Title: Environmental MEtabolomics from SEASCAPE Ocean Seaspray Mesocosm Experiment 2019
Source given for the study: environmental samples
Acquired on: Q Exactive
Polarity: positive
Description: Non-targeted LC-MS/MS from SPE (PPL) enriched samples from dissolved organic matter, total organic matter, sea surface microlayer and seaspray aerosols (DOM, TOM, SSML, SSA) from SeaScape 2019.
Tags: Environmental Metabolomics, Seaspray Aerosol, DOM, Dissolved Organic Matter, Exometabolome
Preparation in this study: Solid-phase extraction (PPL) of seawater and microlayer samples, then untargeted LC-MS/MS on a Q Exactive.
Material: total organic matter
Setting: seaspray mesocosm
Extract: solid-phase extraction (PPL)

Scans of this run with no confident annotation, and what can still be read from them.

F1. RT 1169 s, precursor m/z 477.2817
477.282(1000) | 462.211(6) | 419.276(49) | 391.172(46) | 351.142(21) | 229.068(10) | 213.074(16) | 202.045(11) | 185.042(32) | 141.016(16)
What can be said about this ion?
C25H42NaO7+; most likely C25H42O7 as [M+Na]+. No structure assigned.
Fragment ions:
  m/z 141.016 C4H6NaO4+
  m/z 185.042 C6H10NaO5+
  m/z 213.074 C8H14NaO5+
  m/z 229.068 C8H14NaO6+
  m/z 351.142 C16H24NaO7+ loss of C9H18
  m/z 391.172 C19H28NaO7+ loss of C6H14
  m/z 419.276 C23H40NaO5+ loss of C2H2O2
  m/z 477.282 precursor

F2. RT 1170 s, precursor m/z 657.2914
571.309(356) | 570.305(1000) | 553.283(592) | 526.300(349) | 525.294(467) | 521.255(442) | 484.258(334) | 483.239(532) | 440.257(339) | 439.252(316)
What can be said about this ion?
No annotation.

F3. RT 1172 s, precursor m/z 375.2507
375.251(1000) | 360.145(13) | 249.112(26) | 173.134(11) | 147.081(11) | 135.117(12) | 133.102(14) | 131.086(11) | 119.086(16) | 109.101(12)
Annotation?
Tentative composition C21H36NaO4+. This scan alone may not settle the call.
Fragment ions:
  m/z 109.101 C8H13+
  m/z 119.086 C9H11+
  m/z 131.086 C10H11+
  m/z 133.102 C10H13+
  m/z 135.117 C10H15+
  m/z 147.081 C10H11O+
  m/z 375.251 precursor

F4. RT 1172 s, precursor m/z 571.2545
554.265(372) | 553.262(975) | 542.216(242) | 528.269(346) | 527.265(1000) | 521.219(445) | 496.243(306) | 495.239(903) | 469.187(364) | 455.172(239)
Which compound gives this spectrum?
Tentative composition C32H35N4O6+.
Fragment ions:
  m/z 455.172 C26H23N4O4+ loss of C6H12O2
  m/z 469.187 C27H25N4O4+ loss of C5H10O2
  m/z 495.239 C30H31N4O3+ loss of C2H4O3
  m/z 521.219 C31H29N4O4+ loss of CH6O2
  m/z 527.265 C31H35N4O4+ loss of CO2
  m/z 542.216 C30H30N4O6+•

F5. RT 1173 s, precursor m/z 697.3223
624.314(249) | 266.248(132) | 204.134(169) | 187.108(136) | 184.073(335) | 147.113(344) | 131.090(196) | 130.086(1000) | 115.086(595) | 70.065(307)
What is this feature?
Fragments with one fitting formula: 147.113 C6H15N2O2+, 130.086 C6H12NO2+, 115.086 C5H11N2O+, 70.065 C4H8N+. Commonly read as 70.065 (proline immonium), though other structures fit.

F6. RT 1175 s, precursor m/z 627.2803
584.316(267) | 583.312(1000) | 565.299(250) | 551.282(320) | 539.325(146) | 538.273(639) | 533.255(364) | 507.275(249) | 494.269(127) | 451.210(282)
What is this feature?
Tentative composition C35H39N4O7+. This scan alone may not settle the call.

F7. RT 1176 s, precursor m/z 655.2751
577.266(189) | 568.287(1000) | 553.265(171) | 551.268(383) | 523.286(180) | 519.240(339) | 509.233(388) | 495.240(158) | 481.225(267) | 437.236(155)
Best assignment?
Tentative composition C36H39N4O8+. This scan alone may not settle the call.
Fragment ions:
  m/z 437.236 C30H31NO2+•
  m/z 519.240 C32H31N4O3+ loss of C4H8O5
  m/z 551.268 C35H37NO5+•

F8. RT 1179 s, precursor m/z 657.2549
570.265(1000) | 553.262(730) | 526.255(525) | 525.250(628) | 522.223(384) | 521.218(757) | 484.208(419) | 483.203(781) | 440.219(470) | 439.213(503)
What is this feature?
C35H37N4O9+; most likely C35H36N4O9 as [M+H]+. No structure assigned. This scan alone may not settle the call.
Fragment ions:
  m/z 439.213 C27H27N4O2+
  m/z 484.208 C25H30N3O7+ loss of C10H7NO2
  m/z 522.223 C28H32N3O7+ loss of C7H5NO2
